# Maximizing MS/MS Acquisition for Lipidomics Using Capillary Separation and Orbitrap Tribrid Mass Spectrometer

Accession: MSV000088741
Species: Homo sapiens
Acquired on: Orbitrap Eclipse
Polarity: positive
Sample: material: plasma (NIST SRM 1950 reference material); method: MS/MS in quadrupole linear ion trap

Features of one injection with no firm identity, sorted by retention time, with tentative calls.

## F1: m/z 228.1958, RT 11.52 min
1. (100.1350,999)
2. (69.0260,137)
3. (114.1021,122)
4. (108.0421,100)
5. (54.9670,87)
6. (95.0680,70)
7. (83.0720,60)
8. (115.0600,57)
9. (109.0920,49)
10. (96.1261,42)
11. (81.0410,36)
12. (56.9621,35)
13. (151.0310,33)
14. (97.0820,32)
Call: Ion formula probably C13H26NO2+. Much of the strong signal is not assigned to this ion.

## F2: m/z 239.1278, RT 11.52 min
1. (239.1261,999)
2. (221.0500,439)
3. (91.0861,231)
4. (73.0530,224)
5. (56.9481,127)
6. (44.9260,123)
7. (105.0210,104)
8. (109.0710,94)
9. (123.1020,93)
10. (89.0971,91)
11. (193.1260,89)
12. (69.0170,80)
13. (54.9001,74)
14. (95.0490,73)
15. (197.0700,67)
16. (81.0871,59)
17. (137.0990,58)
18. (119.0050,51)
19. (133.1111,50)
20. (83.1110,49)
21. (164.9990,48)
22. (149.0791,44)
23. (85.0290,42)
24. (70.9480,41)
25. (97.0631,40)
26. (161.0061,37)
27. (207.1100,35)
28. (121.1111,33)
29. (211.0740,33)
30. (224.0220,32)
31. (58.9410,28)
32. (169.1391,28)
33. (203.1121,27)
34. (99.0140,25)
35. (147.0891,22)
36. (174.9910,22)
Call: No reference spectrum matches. Formula: undetermined.

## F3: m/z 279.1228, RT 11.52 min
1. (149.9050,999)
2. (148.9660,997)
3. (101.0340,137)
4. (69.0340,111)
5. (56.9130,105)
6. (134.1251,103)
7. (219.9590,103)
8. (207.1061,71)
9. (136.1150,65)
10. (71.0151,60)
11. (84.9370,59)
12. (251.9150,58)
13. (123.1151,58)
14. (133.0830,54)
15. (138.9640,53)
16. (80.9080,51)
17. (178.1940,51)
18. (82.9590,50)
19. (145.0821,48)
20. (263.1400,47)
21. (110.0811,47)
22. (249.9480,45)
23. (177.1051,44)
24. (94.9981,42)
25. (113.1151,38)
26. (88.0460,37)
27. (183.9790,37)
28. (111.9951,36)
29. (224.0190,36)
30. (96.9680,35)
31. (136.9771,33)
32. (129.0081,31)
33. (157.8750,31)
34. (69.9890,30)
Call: Composition C15H19O5+; not identified further. This scan alone may not settle the call. Much of the strong signal is not assigned to this ion.

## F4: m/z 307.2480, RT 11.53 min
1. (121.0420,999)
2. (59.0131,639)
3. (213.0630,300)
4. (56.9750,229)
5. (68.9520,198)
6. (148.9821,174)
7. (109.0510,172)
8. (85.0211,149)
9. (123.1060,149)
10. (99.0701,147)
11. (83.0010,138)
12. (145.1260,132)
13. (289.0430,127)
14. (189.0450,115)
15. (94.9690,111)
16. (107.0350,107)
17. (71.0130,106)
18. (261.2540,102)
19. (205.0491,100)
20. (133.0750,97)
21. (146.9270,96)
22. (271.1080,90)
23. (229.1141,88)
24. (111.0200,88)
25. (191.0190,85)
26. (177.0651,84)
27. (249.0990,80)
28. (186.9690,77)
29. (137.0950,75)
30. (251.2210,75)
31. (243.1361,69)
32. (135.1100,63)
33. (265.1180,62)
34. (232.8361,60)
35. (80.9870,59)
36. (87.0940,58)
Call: Ion formula probably C16H35O5+. This spectrum alone may not be enough to confirm it.

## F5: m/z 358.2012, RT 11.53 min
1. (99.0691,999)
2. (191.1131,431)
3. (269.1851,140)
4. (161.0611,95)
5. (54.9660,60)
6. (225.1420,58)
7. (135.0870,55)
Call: Ion formula probably C21H28NO4+.

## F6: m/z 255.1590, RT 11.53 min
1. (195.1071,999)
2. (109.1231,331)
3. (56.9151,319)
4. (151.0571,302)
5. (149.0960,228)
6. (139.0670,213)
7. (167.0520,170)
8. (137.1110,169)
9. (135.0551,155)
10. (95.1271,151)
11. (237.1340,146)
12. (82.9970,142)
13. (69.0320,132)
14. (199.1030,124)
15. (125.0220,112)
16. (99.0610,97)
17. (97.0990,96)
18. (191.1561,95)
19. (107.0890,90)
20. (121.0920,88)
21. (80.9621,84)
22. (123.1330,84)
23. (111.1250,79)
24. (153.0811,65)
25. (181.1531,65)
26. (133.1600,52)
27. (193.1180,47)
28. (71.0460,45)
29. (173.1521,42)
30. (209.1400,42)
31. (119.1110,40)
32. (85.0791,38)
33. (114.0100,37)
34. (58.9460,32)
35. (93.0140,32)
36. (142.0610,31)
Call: Ion formula probably C14H23O4+. This scan alone may not settle the call. Much of the strong signal is not assigned to this ion.

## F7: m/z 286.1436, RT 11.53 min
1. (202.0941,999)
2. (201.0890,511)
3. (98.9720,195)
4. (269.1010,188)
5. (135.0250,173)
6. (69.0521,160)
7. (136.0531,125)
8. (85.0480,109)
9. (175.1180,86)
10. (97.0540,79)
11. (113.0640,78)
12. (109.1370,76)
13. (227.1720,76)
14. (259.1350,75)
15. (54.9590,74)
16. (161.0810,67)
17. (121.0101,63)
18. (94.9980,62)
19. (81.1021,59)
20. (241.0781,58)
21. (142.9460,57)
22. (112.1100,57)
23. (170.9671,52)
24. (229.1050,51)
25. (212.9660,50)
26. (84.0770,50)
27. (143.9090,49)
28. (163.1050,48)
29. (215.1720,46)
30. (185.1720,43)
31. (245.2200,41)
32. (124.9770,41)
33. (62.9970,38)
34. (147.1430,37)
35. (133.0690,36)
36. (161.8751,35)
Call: Composition C17H20NO3+; not identified further. This scan alone may not settle the call. Much of the strong signal is not assigned to this ion.

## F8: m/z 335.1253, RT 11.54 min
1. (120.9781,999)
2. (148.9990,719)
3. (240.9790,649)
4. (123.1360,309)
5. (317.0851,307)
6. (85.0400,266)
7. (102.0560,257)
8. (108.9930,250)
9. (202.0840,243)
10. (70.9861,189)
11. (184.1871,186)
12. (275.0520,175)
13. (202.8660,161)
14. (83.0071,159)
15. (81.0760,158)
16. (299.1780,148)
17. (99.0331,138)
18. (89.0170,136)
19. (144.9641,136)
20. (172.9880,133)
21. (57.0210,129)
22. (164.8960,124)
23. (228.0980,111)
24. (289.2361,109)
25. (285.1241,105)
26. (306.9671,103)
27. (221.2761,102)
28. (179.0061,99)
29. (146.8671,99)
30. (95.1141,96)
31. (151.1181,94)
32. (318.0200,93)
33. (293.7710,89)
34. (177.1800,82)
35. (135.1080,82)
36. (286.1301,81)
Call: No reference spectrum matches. Formula: undetermined.
